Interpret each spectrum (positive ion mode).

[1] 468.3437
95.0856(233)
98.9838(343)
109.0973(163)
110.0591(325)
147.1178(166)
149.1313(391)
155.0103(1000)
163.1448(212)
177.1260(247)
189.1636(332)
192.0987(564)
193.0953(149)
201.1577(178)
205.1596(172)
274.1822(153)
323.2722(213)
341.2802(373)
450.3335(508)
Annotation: Precursor loses H2O to 450.3335. Tentative formulas, best first: C23H51NO6P+ (score 0.79, explains 60%). The first would be C23H50NO6P as [M+H]+. Assuming C23H51NO6P+: assigned ions: 450.3335 C23H49NO5P+, 189.1636 C14H21+, 177.1260 C12H17O+, 155.0103 C3H8O5P+, 149.1313 C11H17+, 110.0591 C6H8NO+, 98.9838 H4O4P+, 95.0856 C7H11+. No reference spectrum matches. Retention time: 431 s.

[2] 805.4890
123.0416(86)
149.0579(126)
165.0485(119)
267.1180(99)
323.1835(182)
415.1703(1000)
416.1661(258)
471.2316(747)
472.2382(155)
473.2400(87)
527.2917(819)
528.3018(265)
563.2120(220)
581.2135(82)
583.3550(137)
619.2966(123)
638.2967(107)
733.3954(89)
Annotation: No confident formula. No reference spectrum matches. Retention time: 601 s.

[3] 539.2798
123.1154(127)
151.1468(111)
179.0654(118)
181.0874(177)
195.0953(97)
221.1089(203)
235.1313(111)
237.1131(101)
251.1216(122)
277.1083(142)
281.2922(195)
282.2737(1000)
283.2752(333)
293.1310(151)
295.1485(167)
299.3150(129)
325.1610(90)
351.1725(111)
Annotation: No confident formula. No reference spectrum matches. Retention time: 626 s.

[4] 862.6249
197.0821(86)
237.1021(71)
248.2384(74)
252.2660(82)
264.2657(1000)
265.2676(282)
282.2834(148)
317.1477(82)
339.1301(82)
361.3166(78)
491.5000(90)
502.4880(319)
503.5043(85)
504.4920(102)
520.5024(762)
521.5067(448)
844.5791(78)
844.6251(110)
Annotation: Ion formula C46H88NO13+; adduct and structure open. This scan alone may not settle the call. Retention time: 619 s.

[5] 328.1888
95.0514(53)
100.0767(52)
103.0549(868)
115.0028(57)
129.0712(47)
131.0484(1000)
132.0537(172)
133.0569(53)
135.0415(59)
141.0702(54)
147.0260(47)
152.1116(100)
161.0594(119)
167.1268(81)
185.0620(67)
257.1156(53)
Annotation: Tentative composition C20H26NO3+. This spectrum alone may not be enough to confirm it. Retention time: 399 s.
Peak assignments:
- 257.1156 C16H17O3+ loss of C4H9N
- 161.0594 C10H9O2+
- 141.0702 C11H9+
- 131.0484 C9H7O+
- 103.0549 C8H7+

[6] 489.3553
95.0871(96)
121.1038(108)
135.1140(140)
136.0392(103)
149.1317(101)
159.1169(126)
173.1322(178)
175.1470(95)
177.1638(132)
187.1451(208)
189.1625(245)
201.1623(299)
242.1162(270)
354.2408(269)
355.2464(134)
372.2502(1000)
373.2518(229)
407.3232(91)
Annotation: C30H49O5+; most likely C30H48O5 as [M+H]+. No structure assigned. Retention time: 381 s.

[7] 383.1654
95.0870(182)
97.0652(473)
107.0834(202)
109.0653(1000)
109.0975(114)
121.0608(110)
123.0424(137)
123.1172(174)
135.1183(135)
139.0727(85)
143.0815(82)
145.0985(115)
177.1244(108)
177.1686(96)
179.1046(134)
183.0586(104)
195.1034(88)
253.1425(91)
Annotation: Tentative composition C17H28NaO8+. Retention time: 679 s.
Peak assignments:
- 253.1425 C14H21O4+
- 179.1046 C9H16NaO2+
- 177.1244 C10H18NaO+
- 139.0727 C6H12NaO2+
- 123.1172 C9H15+
- 109.0653 C7H9O+
- 97.0652 C6H9O+

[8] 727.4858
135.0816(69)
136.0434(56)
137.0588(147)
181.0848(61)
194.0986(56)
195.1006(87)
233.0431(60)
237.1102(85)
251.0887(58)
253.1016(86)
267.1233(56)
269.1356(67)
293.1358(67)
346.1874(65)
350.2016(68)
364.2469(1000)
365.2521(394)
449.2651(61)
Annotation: Tentative composition C42H67N2O8+. Retention time: 482 s.
Peak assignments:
- 449.2651 C24H37N2O6+
- 364.2469 C21H34NO4+
- 253.1016 C8H17N2O7+
- 233.0431 C12H9O5+
- 195.1006 C11H15O3+
- 181.0848 C10H13O3+
- 137.0588 C8H9O2+

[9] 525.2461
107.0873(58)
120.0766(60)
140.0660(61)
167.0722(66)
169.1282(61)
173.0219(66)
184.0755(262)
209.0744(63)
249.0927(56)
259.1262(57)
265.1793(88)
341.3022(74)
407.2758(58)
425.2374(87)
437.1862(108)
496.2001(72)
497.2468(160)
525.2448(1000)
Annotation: No confident formula. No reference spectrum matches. Retention time: 431 s.

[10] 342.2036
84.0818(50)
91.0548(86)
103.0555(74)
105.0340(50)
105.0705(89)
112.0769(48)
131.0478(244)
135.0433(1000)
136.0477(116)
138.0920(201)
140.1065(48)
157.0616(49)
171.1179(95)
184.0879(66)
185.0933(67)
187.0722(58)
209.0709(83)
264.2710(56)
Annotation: Tentative composition C21H28NO3+. Class: Benzodioxoles. This scan alone may not settle the call. Retention time: 420 s.
Peak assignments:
- 140.1065 C8H14NO+
- 135.0433 C8H7O2+
- 131.0478 C9H7O+
- 105.0705 C8H9+
- 105.0340 C7H5O+
- 91.0548 C7H7+

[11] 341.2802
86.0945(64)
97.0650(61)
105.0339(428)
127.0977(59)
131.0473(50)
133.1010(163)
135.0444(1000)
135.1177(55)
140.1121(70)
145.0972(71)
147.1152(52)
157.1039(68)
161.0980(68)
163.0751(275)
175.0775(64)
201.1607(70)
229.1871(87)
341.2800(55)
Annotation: Fragments with one fitting formula: 133.1010 C10H13+, 97.0650 C6H9O+. No confident formula. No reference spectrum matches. Retention time: 430 s.

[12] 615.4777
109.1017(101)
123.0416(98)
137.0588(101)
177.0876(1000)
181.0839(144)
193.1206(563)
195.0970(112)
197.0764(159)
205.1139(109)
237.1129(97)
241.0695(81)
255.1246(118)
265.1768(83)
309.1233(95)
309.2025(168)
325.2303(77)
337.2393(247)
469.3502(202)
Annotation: No confident formula. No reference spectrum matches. Retention time: 648 s.

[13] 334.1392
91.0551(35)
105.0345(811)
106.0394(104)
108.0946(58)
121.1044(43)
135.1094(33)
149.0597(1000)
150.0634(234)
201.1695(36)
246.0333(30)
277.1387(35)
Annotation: Ion formula C19H21NNaO3+; adduct and structure open. Another ion of the same compound would help confirm this. Retention time: 381 s.

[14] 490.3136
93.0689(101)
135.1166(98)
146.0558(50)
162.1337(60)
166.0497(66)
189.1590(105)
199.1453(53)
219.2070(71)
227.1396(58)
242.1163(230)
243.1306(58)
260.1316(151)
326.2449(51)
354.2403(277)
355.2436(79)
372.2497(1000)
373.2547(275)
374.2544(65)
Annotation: Tentative composition C28H44NO6+. This scan alone may not settle the call. Retention time: 382 s.
Peak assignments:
- 354.2403 C23H32NO2+
- 242.1163 C15H16NO2+
- 166.0497 C8H8NO3+
- 135.1166 C10H15+
- 93.0689 C7H9+

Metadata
The study covers: Homo sapiens, Bacteria
Instrument: Orbitrap Fusion
Preparation in this study: Fecal samples; TMT MS3 quantitative proteomics on Orbitrap Fusion; metabolomics by LC-MS/MS on Bruker Maxis qTOF.
Study: UC Severity Multiomics MSV000082094
Keywords: Ulcerative Colitis, Metaproteomics, Quantitative Proteomics
Accession: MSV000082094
